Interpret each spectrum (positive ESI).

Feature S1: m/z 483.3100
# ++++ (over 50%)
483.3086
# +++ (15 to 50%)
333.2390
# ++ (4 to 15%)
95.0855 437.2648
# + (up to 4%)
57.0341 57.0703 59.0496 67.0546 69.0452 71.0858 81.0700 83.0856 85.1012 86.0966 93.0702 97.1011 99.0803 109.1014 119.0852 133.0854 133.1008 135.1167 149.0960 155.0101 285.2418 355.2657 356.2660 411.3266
Ion formula probably C30H43O5+. The call may need more than this one scan. Observed at 303 s.
Peak formulas, by exact mass: m/z 57.0341 C3H5O+ | m/z 57.0703 C4H9+ | m/z 59.0496 C3H7O+ | m/z 67.0546 C5H7+ | m/z 71.0858 C5H11+ | m/z 81.0700 C6H9+ | m/z 83.0856 C6H11+ | m/z 85.1012 C6H13+ | m/z 93.0702 C7H9+ | m/z 95.0855 C7H11+ | m/z 97.1011 C7H13+ | m/z 99.0803 C6H11O+ | m/z 109.1014 C8H13+ | m/z 119.0852 C9H11+ | m/z 133.1008 C10H13+ | m/z 135.1167 C10H15+ | m/z 149.0960 C10H13O+ | m/z 285.2418 C17H33O3+ | m/z 411.3266 C28H43O2+ (C2O3 lost) | m/z 483.3086 precursor
Chance of each structure: Cucurbitacin F, CC(C)(O)C=CC(=O)C(C)(O)C1C(O)CC2(C)C3CC=C4C(CC(O)C(O)C4(C)C)C3(C)C(=O)CC12C as [M+H-2H2O]+ 0.14 | 11-Deoxocucurbitacin I, CC(C)(O)C=CC(=O)C(C)(O)C1C(O)CC2(C)C3CC=C4C(C=C(O)C(=O)C4(C)C)C3(C)CCC12C as [M+H-H2O]+ 0.04 | CC(C)(O)C=CC(=O)C(C)(O)C1C(O)CC2(C)C3CC=C4C(CCC(O)C4(C)C)C3(CO)C(=O)CC12C as [M+H-2H2O]+ 0.03 | none of these 0.79

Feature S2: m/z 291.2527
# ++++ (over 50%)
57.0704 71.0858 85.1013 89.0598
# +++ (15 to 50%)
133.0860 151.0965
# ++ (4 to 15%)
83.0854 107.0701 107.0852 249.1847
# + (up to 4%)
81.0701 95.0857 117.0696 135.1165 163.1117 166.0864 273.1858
Likely 2-[2-(2-decoxyethoxy)ethoxy]ethanol, CCCCCCCCCCOCCOCCOCCO or a close isomer (C16H34O4, [M+H]+). Class: Organooxygen compounds. Observed at 307 s.
Peak formulas, by exact mass: m/z 57.0704 C4H9+ | m/z 71.0858 C5H11+ | m/z 83.0854 C6H11+ | m/z 85.1013 C6H13+ | m/z 107.0701 C4H11O3+ | m/z 107.0852 C8H11+ | m/z 151.0965 C6H15O4+
Chance of each structure for C16H34O4 [M+H]+: 2-[2-(2-decoxyethoxy)ethoxy]ethanol, CCCCCCCCCCOCCOCCOCCO 0.71 | none of these 0.29

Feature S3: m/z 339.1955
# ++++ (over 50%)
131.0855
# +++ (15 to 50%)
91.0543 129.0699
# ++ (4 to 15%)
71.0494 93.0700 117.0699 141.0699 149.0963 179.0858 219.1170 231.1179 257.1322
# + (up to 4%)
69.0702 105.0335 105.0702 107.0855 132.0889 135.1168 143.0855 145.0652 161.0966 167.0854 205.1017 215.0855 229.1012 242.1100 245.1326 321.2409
Ion C22H27O3+, likely [M+H]+ of C22H26O3; structure open. Observed at 308 s.
Peak formulas, by exact mass: m/z 71.0494 C4H7O+ | m/z 91.0543 C7H7+ | m/z 93.0700 C7H9+ | m/z 117.0699 C9H9+ | m/z 129.0699 C10H9+ | m/z 131.0855 C10H11+ | m/z 141.0699 C11H9+ | m/z 149.0963 C10H13O+ | m/z 179.0858 C14H11+ | m/z 219.1170 C17H15+ | m/z 257.1322 C20H17+ (C2H10O3 lost)

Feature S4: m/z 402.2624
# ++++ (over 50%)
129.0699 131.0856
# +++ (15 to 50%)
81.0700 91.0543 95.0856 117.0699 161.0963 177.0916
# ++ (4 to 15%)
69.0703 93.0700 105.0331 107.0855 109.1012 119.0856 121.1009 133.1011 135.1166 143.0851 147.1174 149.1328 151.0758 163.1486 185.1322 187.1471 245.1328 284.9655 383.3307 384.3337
Ion formula probably C24H36NO4+. This scan alone may not settle the call. Observed at 309 s.
Peak formulas, by exact mass: m/z 69.0703 C5H9+ | m/z 81.0700 C6H9+ | m/z 91.0543 C7H7+ | m/z 93.0700 C7H9+ | m/z 95.0856 C7H11+ | m/z 105.0331 C7H5O+ | m/z 107.0855 C8H11+ | m/z 109.1012 C8H13+ | m/z 117.0699 C9H9+ | m/z 119.0856 C9H11+ | m/z 121.1009 C9H13+ | m/z 129.0699 C10H9+ | m/z 131.0856 C10H11+ | m/z 133.1011 C10H13+ | m/z 135.1166 C10H15+ | m/z 143.0851 C11H11+ | m/z 147.1174 C11H15+ | m/z 149.1328 C11H17+ | m/z 151.0758 C9H11O2+ | m/z 161.0963 C11H13O+ | m/z 163.1486 C12H19+ | m/z 177.0916 C11H13O2+ | m/z 185.1322 C14H17+

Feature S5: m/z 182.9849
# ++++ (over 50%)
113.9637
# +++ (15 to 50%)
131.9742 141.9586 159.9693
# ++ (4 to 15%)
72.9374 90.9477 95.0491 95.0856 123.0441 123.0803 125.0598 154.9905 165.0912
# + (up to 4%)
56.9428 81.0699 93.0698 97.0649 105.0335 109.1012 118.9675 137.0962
Likely iron adduct ion: FeC5H7N2O2+. Observed at 309 s.

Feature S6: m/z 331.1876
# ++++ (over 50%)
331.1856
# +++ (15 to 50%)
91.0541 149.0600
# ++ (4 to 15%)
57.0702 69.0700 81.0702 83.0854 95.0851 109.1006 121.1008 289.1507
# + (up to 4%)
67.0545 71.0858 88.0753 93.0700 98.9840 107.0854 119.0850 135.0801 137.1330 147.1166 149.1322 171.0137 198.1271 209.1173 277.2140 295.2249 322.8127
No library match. Formula: undetermined. By mass alone: 149.1322 C11H17+, 147.1166 C11H15+, 137.1330 C10H17+, 121.1008 C9H13+, 119.0850 C9H11+, 109.1006 C8H13+, 107.0854 C8H11+, 95.0851 C7H11+, 93.0700 C7H9+, 91.0541 C7H7+, 88.0753 C4H10NO+, 83.0854 C6H11+, 81.0702 C6H9+, 71.0858 C5H11+, 69.0700 C5H9+, 67.0545 C5H7+, 57.0702 C4H9+. Possible markers: 91.0541 (benzyl or tropylium). Observed at 310 s.

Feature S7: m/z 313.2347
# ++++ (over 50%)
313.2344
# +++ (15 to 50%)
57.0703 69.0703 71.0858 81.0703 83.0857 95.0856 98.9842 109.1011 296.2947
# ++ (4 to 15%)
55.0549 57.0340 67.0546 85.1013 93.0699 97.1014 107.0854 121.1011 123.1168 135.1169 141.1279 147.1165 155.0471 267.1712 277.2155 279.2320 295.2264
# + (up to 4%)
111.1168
Ion formula probably C16H34NaO4+. Class: Organooxygen compounds. Another ion of the same compound would help confirm this. Observed at 310 s.
Peak formulas, by exact mass: m/z 55.0549 C4H7+ | m/z 57.0340 C3H5O+ | m/z 57.0703 C4H9+ | m/z 67.0546 C5H7+ | m/z 69.0703 C5H9+ | m/z 71.0858 C5H11+ | m/z 81.0703 C6H9+ | m/z 83.0857 C6H11+ | m/z 85.1013 C6H13+ | m/z 93.0699 C7H9+ | m/z 95.0856 C7H11+ | m/z 97.1014 C7H13+ | m/z 107.0854 C8H11+ | m/z 109.1011 C8H13+ | m/z 111.1168 C8H15+ | m/z 121.1011 C9H13+ | m/z 123.1168 C9H15+ | m/z 135.1169 C10H15+ | m/z 141.1279 C9H17O+ | m/z 147.1165 C11H15+ | m/z 313.2344 precursor

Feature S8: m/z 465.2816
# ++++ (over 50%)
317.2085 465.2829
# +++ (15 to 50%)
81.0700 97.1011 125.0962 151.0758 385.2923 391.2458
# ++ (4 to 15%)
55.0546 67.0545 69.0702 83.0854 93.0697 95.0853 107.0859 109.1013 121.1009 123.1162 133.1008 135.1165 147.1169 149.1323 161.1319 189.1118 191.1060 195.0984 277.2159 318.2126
Ion formula probably C24H42NaO7+. Another ion of the same compound would help confirm this. Observed at 311 s.
Peak formulas, by exact mass: m/z 55.0546 C4H7+ | m/z 67.0545 C5H7+ | m/z 69.0702 C5H9+ | m/z 81.0700 C6H9+ | m/z 83.0854 C6H11+ | m/z 93.0697 C7H9+ | m/z 95.0853 C7H11+ | m/z 97.1011 C7H13+ | m/z 107.0859 C8H11+ | m/z 109.1013 C8H13+ | m/z 121.1009 C9H13+ | m/z 123.1162 C9H15+ | m/z 125.0962 C8H13O+ | m/z 133.1008 C10H13+ | m/z 135.1165 C10H15+ | m/z 147.1169 C11H15+ | m/z 149.1323 C11H17+ | m/z 151.0758 C9H11O2+ | m/z 161.1319 C12H17+ | m/z 189.1118 C9H17O4+ | m/z 191.1060 C12H15O2+ | m/z 195.0984 C9H16NaO3+ | m/z 277.2159 C18H29O2+ | m/z 317.2085 C18H30NaO3+ | m/z 391.2458 C21H36NaO5+ (C3H6O2 lost) | m/z 465.2829 precursor

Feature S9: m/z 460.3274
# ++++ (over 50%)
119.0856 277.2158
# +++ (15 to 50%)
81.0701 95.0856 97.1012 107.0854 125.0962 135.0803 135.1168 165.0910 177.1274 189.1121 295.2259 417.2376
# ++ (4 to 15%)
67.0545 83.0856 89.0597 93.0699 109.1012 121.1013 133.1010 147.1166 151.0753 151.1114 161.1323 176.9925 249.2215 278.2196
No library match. Candidate ion formulas, none certain: C24H46NO7+, score 0.41. By mass alone: 161.1323 C12H17+, 147.1166 C11H15+, 135.1168 C10H15+, 133.1010 C10H13+, 125.0962 C8H13O+, 121.1013 C9H13+, 119.0856 C9H11+, 109.1012 C8H13+, 107.0854 C8H11+, 97.1012 C7H13+, 95.0856 C7H11+, 93.0699 C7H9+, 89.0597 C4H9O2+, 83.0856 C6H11+, 81.0701 C6H9+, 67.0545 C5H7+. Observed at 311 s.

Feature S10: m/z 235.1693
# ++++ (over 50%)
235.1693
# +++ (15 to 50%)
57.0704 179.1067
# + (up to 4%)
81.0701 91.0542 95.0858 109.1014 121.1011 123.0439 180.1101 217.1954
[M+H]+ of C15H22O2; a weak lead is 3,5-Ditert-butyl-4-hydroxybenzaldehyde, CC(C)(C)c1cc(C=O)cc(C(C)(C)C)c1O or something close to it. Observed at 312 s.
Peak formulas, by exact mass: m/z 57.0704 C4H9+ | m/z 123.0439 C7H7O2+ | m/z 179.1067 C11H15O2+ (C4H8 lost) | m/z 235.1693 precursor
Chance of each structure for C15H22O2 [M+H]+: 3,5-Ditert-butyl-4-hydroxybenzaldehyde, CC(C)(C)c1cc(C=O)cc(C(C)(C)C)c1O 0.44 | 3,5-Di-tert-butylsalicylaldehyde, CC(C)(C)c1cc(C=O)c(O)c(C(C)(C)C)c1 0.06 | none of these 0.50

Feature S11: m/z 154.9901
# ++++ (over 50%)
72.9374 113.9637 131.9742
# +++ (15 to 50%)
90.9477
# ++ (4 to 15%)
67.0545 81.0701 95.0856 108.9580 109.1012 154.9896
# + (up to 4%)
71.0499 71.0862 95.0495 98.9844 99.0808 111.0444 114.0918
Reads as inorganic or metal-containing ion. Observed at 315 s.

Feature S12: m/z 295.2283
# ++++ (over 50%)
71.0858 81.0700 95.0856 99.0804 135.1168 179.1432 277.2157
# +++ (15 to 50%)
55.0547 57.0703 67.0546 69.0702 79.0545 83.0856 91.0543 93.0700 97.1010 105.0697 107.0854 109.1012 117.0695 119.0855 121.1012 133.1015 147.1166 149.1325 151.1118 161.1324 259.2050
Ion C18H31O3+, likely [M+H]+ of C18H30O3; structure open. Class: Fatty Acyls. Observed at 316 s.
Peak formulas, by exact mass: m/z 55.0547 C4H7+ | m/z 57.0703 C4H9+ | m/z 67.0546 C5H7+ | m/z 69.0702 C5H9+ | m/z 71.0858 C5H11+ | m/z 79.0545 C6H7+ | m/z 81.0700 C6H9+ | m/z 83.0856 C6H11+ | m/z 91.0543 C7H7+ | m/z 93.0700 C7H9+ | m/z 95.0856 C7H11+ | m/z 97.1010 C7H13+ | m/z 99.0804 C6H11O+ | m/z 105.0697 C8H9+ | m/z 107.0854 C8H11+ | m/z 109.1012 C8H13+ | m/z 117.0695 C9H9+ | m/z 119.0855 C9H11+ | m/z 121.1012 C9H13+ | m/z 133.1015 C10H13+ | m/z 135.1168 C10H15+ | m/z 147.1166 C11H15+ | m/z 149.1325 C11H17+ | m/z 151.1118 C10H15O+ | m/z 161.1324 C12H17+ | m/z 179.1432 C12H19O+ | m/z 259.2050 C18H27O+ (2 H2O lost) | m/z 277.2157 C18H29O2+ (H2O lost)

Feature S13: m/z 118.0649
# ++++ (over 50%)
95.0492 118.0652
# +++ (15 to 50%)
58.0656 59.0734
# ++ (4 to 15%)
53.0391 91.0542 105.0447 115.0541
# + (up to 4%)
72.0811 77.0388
The ion is C8H8N+. Observed at 317 s.

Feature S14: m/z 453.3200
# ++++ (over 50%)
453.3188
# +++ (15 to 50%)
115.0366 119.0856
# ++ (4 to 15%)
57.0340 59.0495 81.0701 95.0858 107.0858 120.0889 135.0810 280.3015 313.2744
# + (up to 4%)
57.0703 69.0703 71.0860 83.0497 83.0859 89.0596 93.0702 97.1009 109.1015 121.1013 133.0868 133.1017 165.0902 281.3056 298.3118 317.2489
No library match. Formula: undetermined. By mass alone: 135.0810 C9H11O+, 119.0856 C9H11+, 107.0858 C8H11+, 95.0858 C7H11+, 93.0702 C7H9+, 81.0701 C6H9+, 59.0495 C3H7O+, 57.0703 C4H9+, 57.0340 C3H5O+. Observed at 317 s.

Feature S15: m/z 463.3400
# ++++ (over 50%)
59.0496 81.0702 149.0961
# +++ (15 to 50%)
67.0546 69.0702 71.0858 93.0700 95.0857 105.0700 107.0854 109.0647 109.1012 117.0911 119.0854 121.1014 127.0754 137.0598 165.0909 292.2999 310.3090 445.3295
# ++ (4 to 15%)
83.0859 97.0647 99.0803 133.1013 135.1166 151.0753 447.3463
Ion formula probably C28H47O5+. This scan alone may not settle the call. Observed at 317 s.
Peak formulas, by exact mass: m/z 59.0496 C3H7O+ | m/z 67.0546 C5H7+ | m/z 69.0702 C5H9+ | m/z 71.0858 C5H11+ | m/z 81.0702 C6H9+ | m/z 83.0859 C6H11+ | m/z 93.0700 C7H9+ | m/z 95.0857 C7H11+ | m/z 97.0647 C6H9O+ | m/z 99.0803 C6H11O+ | m/z 105.0700 C8H9+ | m/z 107.0854 C8H11+ | m/z 109.0647 C7H9O+ | m/z 109.1012 C8H13+ | m/z 117.0911 C6H13O2+ | m/z 119.0854 C9H11+ | m/z 121.1014 C9H13+ | m/z 127.0754 C7H11O2+ | m/z 133.1013 C10H13+ | m/z 135.1166 C10H15+ | m/z 137.0598 C8H9O2+ | m/z 149.0961 C10H13O+ | m/z 151.0753 C9H11O2+ | m/z 165.0909 C10H13O2+ | m/z 445.3295 C28H45O4+ (H2O lost)

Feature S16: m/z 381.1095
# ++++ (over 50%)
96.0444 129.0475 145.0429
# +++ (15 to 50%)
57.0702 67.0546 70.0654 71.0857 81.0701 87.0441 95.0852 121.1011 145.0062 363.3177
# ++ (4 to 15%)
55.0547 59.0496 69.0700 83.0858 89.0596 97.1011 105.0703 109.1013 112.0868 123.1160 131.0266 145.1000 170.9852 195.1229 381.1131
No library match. Formula: undetermined. By mass alone: 123.1160 C9H15+, 121.1011 C9H13+, 112.0868 C5H10N3+, 109.1013 C8H13+, 105.0703 C8H9+, 97.1011 C7H13+, 95.0852 C7H11+, 89.0596 C4H9O2+, 87.0441 C4H7O2+, 83.0858 C6H11+, 81.0701 C6H9+, 71.0857 C5H11+, 70.0654 C4H8N+, 69.0700 C5H9+, 67.0546 C5H7+, 59.0496 C3H7O+, 57.0702 C4H9+, 55.0547 C4H7+. Possible markers: 70.0654 (proline immonium). Observed at 319 s.

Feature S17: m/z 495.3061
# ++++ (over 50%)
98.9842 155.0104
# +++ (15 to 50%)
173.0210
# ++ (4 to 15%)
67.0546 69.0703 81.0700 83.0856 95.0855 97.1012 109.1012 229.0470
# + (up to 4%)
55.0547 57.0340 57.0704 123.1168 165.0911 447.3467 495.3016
Ion C24H48O8P+, likely [M+H]+ of C24H47O8P; structure open. Class: Glycerophospholipids. Observed at 319 s.
Peak formulas, by exact mass: m/z 67.0546 C5H7+ | m/z 69.0703 C5H9+ | m/z 81.0700 C6H9+ | m/z 83.0856 C6H11+ | m/z 95.0855 C7H11+ | m/z 97.1012 C7H13+ | m/z 98.9842 H4O4P+ | m/z 109.1012 C8H13+ | m/z 155.0104 C3H8O5P+ | m/z 173.0210 C3H10O6P+ | m/z 229.0470 C6H14O7P+

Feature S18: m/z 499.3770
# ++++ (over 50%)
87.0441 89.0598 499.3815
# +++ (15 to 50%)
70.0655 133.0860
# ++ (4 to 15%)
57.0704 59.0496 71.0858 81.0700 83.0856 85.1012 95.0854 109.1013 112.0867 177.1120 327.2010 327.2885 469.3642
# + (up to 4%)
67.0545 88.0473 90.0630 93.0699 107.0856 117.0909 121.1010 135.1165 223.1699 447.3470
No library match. Formula: undetermined. By mass alone: 135.1165 C10H15+, 133.0860 C6H13O3+, 121.1010 C9H13+, 112.0867 C5H10N3+, 109.1013 C8H13+, 107.0856 C8H11+, 95.0854 C7H11+, 93.0699 C7H9+, 89.0598 C4H9O2+, 87.0441 C4H7O2+, 85.1012 C6H13+, 83.0856 C6H11+, 81.0700 C6H9+, 71.0858 C5H11+, 70.0655 C4H8N+, 67.0545 C5H7+, 59.0496 C3H7O+, 57.0704 C4H9+. Possible markers: 133.0860 (polyethylene glycol unit), 89.0598 (polyethylene glycol unit), 70.0655 (proline immonium). Observed at 320 s.

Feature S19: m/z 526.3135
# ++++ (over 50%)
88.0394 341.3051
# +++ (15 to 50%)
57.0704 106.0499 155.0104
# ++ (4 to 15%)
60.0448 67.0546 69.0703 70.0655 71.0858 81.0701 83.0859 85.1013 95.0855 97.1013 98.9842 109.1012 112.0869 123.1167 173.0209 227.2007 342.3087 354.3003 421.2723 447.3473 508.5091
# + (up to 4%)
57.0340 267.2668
A weak lead: LPS 18:0, C24H48NO9P, [M+H]+. Observed at 320 s.
Peak formulas, by exact mass: m/z 57.0704 C4H9+ | m/z 60.0448 C2H6NO+ | m/z 67.0546 C5H7+ | m/z 69.0703 C5H9+ | m/z 70.0655 C4H8N+ | m/z 71.0858 C5H11+ | m/z 81.0701 C6H9+ | m/z 83.0859 C6H11+ | m/z 85.1013 C6H13+ | m/z 88.0394 C3H6NO2+ | m/z 95.0855 C7H11+ | m/z 97.1013 C7H13+ | m/z 98.9842 H4O4P+ | m/z 106.0499 C3H8NO3+ | m/z 109.1012 C8H13+ | m/z 123.1167 C9H15+ | m/z 155.0104 C3H8O5P+ | m/z 173.0209 C3H10O6P+ | m/z 227.2007 C14H27O2+ | m/z 341.3051 C21H41O3+ | m/z 354.3003 C21H40NO3+ | m/z 421.2723 C21H42O6P+

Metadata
Organism or sample type: Homo sapiens
Acquired on: Q Exactive
Sample: clinical group: healthy; material: feces; method: C18 positive ESI, Q Exactive; extract: ethanol-water (9:1)
Title: Amerindians UrbanizationGradient
